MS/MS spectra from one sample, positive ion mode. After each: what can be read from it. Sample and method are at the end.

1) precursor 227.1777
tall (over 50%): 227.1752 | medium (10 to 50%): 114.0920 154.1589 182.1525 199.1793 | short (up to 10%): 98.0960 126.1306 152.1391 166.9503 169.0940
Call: Tentative composition C12H23N2O2+. Confidence 0.58. RT 4.6 min.
Chance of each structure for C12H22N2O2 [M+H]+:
  Cyclo(L-leucyl-leucyl), CC(C)CC1NC(=O)C(CC(C)C)NC1=O: 0.24
  Cyclo-(Leu-Ile), CCC(C)C1N=C(O)C(CC(C)C)N=C1O: 0.04
  cyclo(L-isoleucyl-isoleucyl), CCC(C)C1NC(=O)C(C(C)CC)NC1=O: 0.03
  other: 0.69
Peaks:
  m/z 98.0960 C6H12N+
  m/z 114.0920 C6H12NO+
  m/z 154.1589 C10H20N+ loss of C2H3NO2
  m/z 182.1525 C11H20NO+ loss of CH3NO
  m/z 199.1793 C11H23N2O+ loss of CO
  m/z 227.1752 C12H23N2O2+ precursor

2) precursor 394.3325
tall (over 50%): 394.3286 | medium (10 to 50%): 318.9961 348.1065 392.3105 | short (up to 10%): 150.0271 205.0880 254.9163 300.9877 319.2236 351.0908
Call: Tentative composition C22H45NNaO3+. Another ion of the same compound would help confirm this. RT 9.5 min.

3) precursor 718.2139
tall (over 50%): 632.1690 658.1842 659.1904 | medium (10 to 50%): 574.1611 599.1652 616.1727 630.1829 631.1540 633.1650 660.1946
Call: Neutral losses: C2H4O2 to 658.1842. RT 8.4 min.

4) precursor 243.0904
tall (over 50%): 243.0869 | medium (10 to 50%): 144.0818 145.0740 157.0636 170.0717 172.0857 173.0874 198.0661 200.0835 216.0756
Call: Tentatively lumichrome, Cc1cc2nc3[nH]c(=O)[nH]c(=O)c3nc2cc1C (C12H10N4O2, [M+H]+). RT 4.3 min.

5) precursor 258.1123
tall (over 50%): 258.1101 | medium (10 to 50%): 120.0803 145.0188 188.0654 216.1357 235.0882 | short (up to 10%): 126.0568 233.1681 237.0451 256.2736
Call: Tentative composition C15H16NO3+. A better scan would help confirm this. RT 4.9 min.

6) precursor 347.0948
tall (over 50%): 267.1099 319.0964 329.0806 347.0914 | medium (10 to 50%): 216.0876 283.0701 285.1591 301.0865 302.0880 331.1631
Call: Tentative composition C21H15O5+. A better scan would help confirm this. Much of the strong signal is not assigned to this ion. RT 3.6 min.

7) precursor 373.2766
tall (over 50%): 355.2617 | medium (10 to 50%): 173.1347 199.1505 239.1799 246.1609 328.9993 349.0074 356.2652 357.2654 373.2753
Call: Ion C24H37O3+, likely [M+H]+ of C24H36O3; structure open. Class: Steroids and steroid derivatives. Confidence 0.70. RT 7.1 min.
Peaks:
  m/z 239.1799 C18H23+
  m/z 355.2617 C24H35O2+ loss of H2O
  m/z 373.2753 C24H37O3+ precursor

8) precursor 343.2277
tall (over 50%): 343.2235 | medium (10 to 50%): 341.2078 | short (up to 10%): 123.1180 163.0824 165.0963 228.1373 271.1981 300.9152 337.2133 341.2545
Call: Tentative composition C20H32NaO3+. Another ion of the same compound would help confirm this. RT 9.0 min.

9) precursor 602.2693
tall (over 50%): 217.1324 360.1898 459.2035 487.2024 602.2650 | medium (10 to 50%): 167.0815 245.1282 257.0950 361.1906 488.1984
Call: Ion C29H40N5O7S+, likely [M+H]+ of C29H39N5O7S; structure open. Class: Polypeptides. A better scan would help confirm this. Confidence 0.92. RT 5.0 min.
Chance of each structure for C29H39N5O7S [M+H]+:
  CSCCC(NC(=O)C1CCC(=O)N1)C(=O)N1CCCC1C(=O)NC(Cc1ccccc1)C(=O)N1CCCC1C(=O)O (in silico): 0.19
  other: 0.81
Peaks:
  m/z 167.0815 C8H11N2O2+
  m/z 217.1324 C13H17N2O+
  m/z 245.1282 C14H17N2O2+
  m/z 487.2024 C24H31N4O5S+
  m/z 602.2650 C29H40N5O7S+ precursor

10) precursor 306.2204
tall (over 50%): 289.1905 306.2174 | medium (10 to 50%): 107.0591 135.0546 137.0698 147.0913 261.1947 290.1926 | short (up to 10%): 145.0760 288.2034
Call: Neutral losses: NH3 to 289.1905, CH3NO to 261.1947. RT 4.9 min.

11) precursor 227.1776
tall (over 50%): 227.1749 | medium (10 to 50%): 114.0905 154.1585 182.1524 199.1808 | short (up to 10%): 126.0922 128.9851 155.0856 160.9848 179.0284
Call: Composition C12H23N2O2+; not identified further. A better scan would help confirm this. RT 4.8 min.

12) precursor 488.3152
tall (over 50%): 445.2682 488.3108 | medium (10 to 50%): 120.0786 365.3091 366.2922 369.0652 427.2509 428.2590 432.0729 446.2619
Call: Composition C23H48NNaO6P+; not identified further. A better scan would help confirm this. RT 9.5 min.

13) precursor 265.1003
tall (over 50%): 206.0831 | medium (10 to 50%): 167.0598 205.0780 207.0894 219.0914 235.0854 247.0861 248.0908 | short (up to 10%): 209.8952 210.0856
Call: Tentative composition C16H13N2O2+. Confidence 0.69. RT 4.2 min.
Chance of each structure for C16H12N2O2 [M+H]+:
  Perlolyrine, OCc1ccc(-c2nccc3c2[nH]c2ccccc23)o1: 0.49
  other: 0.51
Peaks:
  m/z 167.0598 C11H7N2+ loss of C5H6O2
  m/z 205.0780 C14H9N2+ loss of C2H4O2
  m/z 219.0914 C15H11N2+ loss of CH2O2
  m/z 235.0854 C15H11N2O+ loss of CH2O
  m/z 247.0861 C16H11N2O+ loss of H2O

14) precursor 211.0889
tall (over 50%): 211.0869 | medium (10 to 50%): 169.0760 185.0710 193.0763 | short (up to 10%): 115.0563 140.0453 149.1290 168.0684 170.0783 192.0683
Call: Ion C13H11N2O+, likely [M+H]+ of C13H10N2O; structure open. Confidence 0.82. RT 6.2 min.
Chance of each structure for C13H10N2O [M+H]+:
  1-acetyl beta carboline, CC(=O)c1nccc2c1[nH]c1ccccc12: 0.31
  other: 0.69
Peaks:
  m/z 169.0760 C11H9N2+ loss of C2H2O
  m/z 185.0710 C11H9N2O+ loss of C2H2
  m/z 193.0763 C13H9N2+ loss of H2O
  m/z 211.0869 C13H11N2O+ precursor

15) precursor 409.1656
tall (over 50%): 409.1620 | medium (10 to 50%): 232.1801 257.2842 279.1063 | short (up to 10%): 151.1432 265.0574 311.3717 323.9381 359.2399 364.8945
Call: Tentative composition C22H26NaO6+. Another ion of the same compound would help confirm this. RT 7.3 min.

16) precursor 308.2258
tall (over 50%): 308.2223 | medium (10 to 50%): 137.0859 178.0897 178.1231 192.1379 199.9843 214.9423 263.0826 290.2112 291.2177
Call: Tentative composition C18H30NO3+. A better scan would help confirm this. RT 5.4 min.

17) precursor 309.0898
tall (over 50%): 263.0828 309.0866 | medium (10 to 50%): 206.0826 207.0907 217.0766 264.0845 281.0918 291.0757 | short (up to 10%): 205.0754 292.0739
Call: [M+H]+ of C17H12N2O4, probably Flazin, O=C(O)c1cc2c([nH]c3ccccc32)c(-c2ccc(CO)o2)n1. Confidence 0.78. RT 5.2 min.
Chance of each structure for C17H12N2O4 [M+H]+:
  Flazin, O=C(O)c1cc2c([nH]c3ccccc32)c(-c2ccc(CO)o2)n1: 0.78
  other: 0.22
Peaks:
  m/z 205.0754 C14H9N2+
  m/z 207.0907 C14H11N2+
  m/z 217.0766 C15H9N2+ loss of C2H4O4
  m/z 263.0828 C16H11N2O2+ loss of CH2O2
  m/z 281.0918 C16H13N2O3+ loss of CO
  m/z 291.0757 C17H11N2O3+ loss of H2O
  m/z 309.0866 C17H13N2O4+ precursor

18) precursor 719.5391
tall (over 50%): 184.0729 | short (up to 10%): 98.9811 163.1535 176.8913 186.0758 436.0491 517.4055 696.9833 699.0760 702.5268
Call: Tentatively the lipid PC 30:2 (C38H72NO8P, [M+NH4]+). Confidence 0.58. RT 10.4 min.
Peaks:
  m/z 184.0729 C5H15NO4P+

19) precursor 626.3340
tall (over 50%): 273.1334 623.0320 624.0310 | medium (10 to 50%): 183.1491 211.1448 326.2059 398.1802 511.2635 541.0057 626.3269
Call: Ion C31H44N7O7+, likely [M+H]+ of C31H43N7O7; structure open. A better scan would help confirm this. Confidence 0.89. RT 6.2 min.
Peaks:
  m/z 183.1491 C10H19N2O+
  m/z 211.1448 C11H19N2O2+
  m/z 626.3269 C31H44N7O7+ precursor

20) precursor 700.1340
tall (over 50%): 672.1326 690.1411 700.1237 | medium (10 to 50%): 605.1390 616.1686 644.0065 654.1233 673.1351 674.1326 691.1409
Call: Neutral losses: CO to 672.1326, CH2O2 to 654.1233. RT 7.7 min.

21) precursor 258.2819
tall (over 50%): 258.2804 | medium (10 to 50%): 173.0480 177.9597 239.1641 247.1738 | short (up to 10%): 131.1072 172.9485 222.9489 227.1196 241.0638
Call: Tentative composition C16H36NO+. A better scan would help confirm this. RT 9.3 min.

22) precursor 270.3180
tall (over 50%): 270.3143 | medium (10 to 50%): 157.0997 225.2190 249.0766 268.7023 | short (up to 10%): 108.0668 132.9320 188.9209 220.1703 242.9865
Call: Tentative composition C18H40N+. A better scan would help confirm this. RT 10.2 min.

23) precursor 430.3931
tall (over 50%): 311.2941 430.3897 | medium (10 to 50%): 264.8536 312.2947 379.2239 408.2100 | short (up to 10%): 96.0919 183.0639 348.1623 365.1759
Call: Tentative composition C25H52NO4+. A better scan would help confirm this. Confidence 0.70. RT 10.5 min.
Peaks:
  m/z 311.2941 C20H39O2+
  m/z 430.3897 C25H52NO4+ precursor

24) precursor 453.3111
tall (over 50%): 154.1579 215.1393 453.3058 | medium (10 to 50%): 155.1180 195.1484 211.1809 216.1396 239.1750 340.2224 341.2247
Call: Formula candidates: C28H41N2O3+ (score 0.78, explains 71%); C23H41N4O5+ (score 0.19, explains 75%). Top candidate: [M+H]+ of C28H40N2O3. Assuming C28H41N2O3+: fragments: 340.2224 C22H30NO2+, 239.1750 C13H23N2O2+, 216.1396 C14H18NO+, 215.1393 C10H19N2O3+, 211.1809 C12H23N2O+, 195.1484 C11H19N2O+, 155.1180 C8H15N2O+, 154.1579 C10H20N+. RT 4.3 min.

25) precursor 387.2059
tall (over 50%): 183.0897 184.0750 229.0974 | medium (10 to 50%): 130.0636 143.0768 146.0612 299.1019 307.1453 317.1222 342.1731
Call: Formula candidates: C20H27N4O4+ (score 0.46, explains 81%); C17H31N4O4S+ (score 0.31, explains 84%). RT 5.0 min.

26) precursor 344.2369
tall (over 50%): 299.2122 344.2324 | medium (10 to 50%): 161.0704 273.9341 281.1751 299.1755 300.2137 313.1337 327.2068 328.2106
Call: Formula candidates: C20H30N3O2+ (score 0.41, explains 48%); C17H34N3O2S+ (score 0.22, explains 43%). Neutral losses: NH3 to 327.2068, CH3NO to 299.2122, C2H7N to 299.1755. RT 6.3 min.

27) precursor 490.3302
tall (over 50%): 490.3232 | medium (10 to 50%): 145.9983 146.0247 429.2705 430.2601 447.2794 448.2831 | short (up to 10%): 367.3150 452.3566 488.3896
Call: Composition C23H50NNaO6P+; not identified further. A better scan would help confirm this. RT 10.3 min.

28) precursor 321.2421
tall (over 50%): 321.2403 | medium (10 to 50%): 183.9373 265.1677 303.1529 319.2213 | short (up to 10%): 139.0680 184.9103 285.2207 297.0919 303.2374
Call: Tentative composition C20H33O3+. A better scan would help confirm this. RT 10.4 min.

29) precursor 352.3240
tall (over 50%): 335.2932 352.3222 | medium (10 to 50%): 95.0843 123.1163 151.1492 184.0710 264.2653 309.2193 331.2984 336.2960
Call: Tentative composition C22H42NO2+. RT 11.2 min.

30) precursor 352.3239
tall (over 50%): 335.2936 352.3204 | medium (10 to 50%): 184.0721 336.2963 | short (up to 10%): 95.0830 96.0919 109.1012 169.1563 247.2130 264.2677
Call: Tentative composition C22H42NO2+. Confidence 0.60. RT 11.2 min.
Peaks:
  m/z 109.1012 C8H13+
  m/z 169.1563 C11H21O+
  m/z 264.2677 C18H34N+ loss of C4H8O2
  m/z 335.2936 C22H39O2+ loss of NH3
  m/z 352.3204 C22H42NO2+ precursor

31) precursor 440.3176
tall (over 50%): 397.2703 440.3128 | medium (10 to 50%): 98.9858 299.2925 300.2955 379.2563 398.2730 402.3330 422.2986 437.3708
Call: Neutral losses: C2H8NO4P to 299.2925. RT 9.3 min.

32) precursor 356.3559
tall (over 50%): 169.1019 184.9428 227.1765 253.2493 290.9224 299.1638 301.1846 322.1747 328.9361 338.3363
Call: Tentative composition C22H46NO2+. A better scan would help confirm this. RT 9.4 min.

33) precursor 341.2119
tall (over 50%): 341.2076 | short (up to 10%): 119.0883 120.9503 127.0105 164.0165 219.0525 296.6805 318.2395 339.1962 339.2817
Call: Tentative composition C22H29O3+. A better scan would help confirm this. RT 9.2 min.

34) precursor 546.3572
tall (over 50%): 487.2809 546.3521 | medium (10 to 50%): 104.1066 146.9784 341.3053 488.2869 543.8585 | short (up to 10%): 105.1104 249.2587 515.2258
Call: Tentative composition C26H54NNaO7P+. Class: Glycerophospholipids. Confidence 0.69. RT 10.1 min.
Peaks:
  m/z 104.1066 C5H14NO+
  m/z 249.2587 C18H33+
  m/z 341.3053 C21H41O3+
  m/z 487.2809 C23H45NaO7P+ loss of C3H9N
  m/z 546.3521 C26H54NNaO7P+ precursor

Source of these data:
Species: Streptococcus sp. C150
Instrument: maXis
Sample metadata: material: biofilm extract
Study: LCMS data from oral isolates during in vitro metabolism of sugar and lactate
Tags: oral bacteria
